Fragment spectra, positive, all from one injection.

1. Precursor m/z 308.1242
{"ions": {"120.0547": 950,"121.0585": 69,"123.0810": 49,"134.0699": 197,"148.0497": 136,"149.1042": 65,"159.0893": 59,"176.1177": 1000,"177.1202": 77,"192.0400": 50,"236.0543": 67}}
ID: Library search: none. Candidate ion formulas, none certain: C14H18N3O5+ 0.58. The first would be C14H17N3O5 as [M+H]+. Assuming C14H18N3O5+: fragment formulas: 236.0543 C11H10NO5+, 192.0400 C8H6N3O3+, 176.1177 C10H14N3+, 148.0497 C7H6N3O+, 134.0699 C7H8N3+, 120.0547 C6H6N3+. Elutes at 163 s.

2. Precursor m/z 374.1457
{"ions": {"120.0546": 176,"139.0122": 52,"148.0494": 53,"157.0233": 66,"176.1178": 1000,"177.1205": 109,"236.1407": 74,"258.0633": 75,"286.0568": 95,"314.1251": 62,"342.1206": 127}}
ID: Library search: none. Candidate ion formulas, none certain: C17H20N5O5+ 0.30. By mass alone: 120.0546 C6H6N3+. Elutes at 161 s.

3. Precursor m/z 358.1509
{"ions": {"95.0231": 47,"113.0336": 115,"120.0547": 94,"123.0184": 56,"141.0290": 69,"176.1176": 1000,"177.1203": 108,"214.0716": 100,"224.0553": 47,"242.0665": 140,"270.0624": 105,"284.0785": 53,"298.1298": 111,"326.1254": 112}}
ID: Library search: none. Candidate ion formulas, none certain: C17H20N5O4+ 0.34. Neutral losses: C2H4O2 to 298.1298. By mass alone: 141.0290 C5H5N2O3+, 123.0184 C5H3N2O2+, 120.0547 C6H6N3+, 113.0336 C4H5N2O2+. Elutes at 181 s.

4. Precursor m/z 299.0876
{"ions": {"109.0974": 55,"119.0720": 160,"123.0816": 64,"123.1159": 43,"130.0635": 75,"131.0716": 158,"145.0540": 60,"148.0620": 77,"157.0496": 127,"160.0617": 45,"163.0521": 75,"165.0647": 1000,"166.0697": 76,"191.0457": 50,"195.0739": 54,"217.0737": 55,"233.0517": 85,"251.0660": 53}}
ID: Ion C12H15N2O7+, likely [M+H]+ of C12H14N2O7; structure open. Estimated probability 0.79. Elutes at 81 s.
Fragment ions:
  119.0720 = C8H9N+•
  123.1159 = C9H15+
  131.0716 = C9H9N+•
  157.0496 = C7H9O4+
  165.0647 = C8H9N2O2+
  251.0660 = C11H11N2O5+ loss of CH4O2
Ranked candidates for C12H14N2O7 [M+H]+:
  COC(=O)C(=O)NC(CO)C(O)c1ccc([N+](=O)[O-])cc1 9%
  O=C(O)CC(=O)NC(CO)C(O)c1ccc([N+](=O)[O-])cc1 (in silico) 7%
  none of these 84%

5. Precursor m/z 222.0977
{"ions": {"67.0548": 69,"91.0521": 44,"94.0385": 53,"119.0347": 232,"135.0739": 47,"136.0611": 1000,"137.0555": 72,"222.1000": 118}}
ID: Ion formula probably C9H12N5O2+. Estimated probability 0.74. Elutes at 28 s.
Fragment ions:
  67.0548 = C5H7+
  119.0347 = C5H3N4+
  136.0611 = C5H6N5+ loss of C4H6O2
  222.1000 = precursor
Ranked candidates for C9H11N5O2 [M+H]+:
  CCOC(=O)Cn1cnc(N)c2ncnc1-2 14%
  Albucidin, Nc1ncnc2c1ncn2C1CC(CO)O1 4%
  none of these 82%

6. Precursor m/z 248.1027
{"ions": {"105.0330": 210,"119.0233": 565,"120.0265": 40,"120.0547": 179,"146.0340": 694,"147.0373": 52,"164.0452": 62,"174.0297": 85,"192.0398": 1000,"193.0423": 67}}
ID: Ion C12H14N3O3+, likely [M+H]+ of C12H13N3O3; structure open. Estimated probability 0.87. Elutes at 182 s.
Fragment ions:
  105.0330 = C7H5O+
  120.0547 = C6H6N3+
  146.0340 = C7H4N3O+
  164.0452 = C7H6N3O2+ loss of C5H8O
  192.0398 = C8H6N3O3+ loss of C4H8

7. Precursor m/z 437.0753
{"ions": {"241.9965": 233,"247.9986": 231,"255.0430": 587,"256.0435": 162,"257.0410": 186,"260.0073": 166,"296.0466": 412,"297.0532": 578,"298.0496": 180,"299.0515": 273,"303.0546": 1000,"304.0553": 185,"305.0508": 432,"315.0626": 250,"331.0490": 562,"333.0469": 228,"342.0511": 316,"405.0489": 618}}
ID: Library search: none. Candidate ion formulas, none certain: C17H17N4O8S+ 0.14. Neutral losses: CH4O to 405.0489. Elutes at 195 s.

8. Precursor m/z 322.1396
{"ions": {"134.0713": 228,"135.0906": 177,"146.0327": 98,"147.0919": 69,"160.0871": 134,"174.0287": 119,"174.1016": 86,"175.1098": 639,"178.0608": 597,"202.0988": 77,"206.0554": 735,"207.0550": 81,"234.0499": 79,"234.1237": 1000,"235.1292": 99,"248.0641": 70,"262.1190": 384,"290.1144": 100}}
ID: Ion C15H20N3O5+, likely [M+H]+ of C15H19N3O5; structure open. Estimated probability 0.78. Elutes at 180 s.
Fragment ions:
  134.0713 = C7H8N3+
  135.0906 = C8H11N2+
  147.0919 = C9H11N2+
  160.0871 = C9H10N3+
  174.1016 = C10H12N3+
  175.1098 = C10H13N3+•
  178.0608 = C8H8N3O2+
  206.0554 = C9H8N3O3+
  207.0550 = C13H7N2O+
  234.0499 = C10H8N3O4+ loss of C5H12O
  234.1237 = C12H16N3O2+ loss of C3H4O3
Ranked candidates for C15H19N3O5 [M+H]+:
  Carboquone, COC(COC(N)=O)C1=C(N2CC2)C(=O)C(C)=C(N2CC2)C1=O 25%
  none of these 75%

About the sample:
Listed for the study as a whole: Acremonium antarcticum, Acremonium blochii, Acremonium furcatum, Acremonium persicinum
MS platform: impact HD
Preparation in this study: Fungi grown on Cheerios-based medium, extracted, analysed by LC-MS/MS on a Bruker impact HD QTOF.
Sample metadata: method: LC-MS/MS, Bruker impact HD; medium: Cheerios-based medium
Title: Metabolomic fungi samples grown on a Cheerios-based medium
Tags: Metabolomic, fungi, Microbes, Cheerios
Accession: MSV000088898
